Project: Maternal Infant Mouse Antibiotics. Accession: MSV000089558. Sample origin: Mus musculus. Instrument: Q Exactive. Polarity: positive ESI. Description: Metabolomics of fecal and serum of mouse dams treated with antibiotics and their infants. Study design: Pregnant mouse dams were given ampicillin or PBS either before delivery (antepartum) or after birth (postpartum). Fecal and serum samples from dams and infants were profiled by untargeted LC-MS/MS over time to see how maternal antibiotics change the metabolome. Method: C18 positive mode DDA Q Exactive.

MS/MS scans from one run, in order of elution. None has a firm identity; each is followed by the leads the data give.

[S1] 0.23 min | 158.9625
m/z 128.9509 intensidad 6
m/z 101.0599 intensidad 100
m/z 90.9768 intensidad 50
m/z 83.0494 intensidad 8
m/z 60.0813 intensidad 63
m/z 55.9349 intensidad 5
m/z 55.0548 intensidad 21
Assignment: Reads as inorganic or metal-containing ion. A better scan would help confirm this. (p = 0.78)

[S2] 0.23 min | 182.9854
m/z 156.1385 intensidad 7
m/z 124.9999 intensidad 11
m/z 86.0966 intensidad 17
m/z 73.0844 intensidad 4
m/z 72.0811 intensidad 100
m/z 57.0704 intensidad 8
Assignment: Reads as inorganic or metal-containing ion. A better scan would help confirm this. (p = 0.78)

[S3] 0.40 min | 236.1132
m/z 213.9230 intensidad 4
m/z 195.0032 intensidad 18
m/z 160.0685 intensidad 8
m/z 159.0654 intensidad 100 "C7H11O4+"
m/z 126.1279 intensidad 6
m/z 90.9767 intensidad 10
m/z 90.0551 intensidad 5
m/z 86.0966 intensidad 6
m/z 57.0340 intensidad 10 "C3H5O+"
Assignment: [M+NH4]+ of C9H14O6; best candidate, uncertain: triacetin, CC(=O)OCC(COC(C)=O)OC(C)=O. (p = 0.63).
Chance of each structure for C9H14O6 [M+NH4]+: triacetin, CC(=O)OCC(COC(C)=O)OC(C)=O, p=0.63; not listed, p=0.37
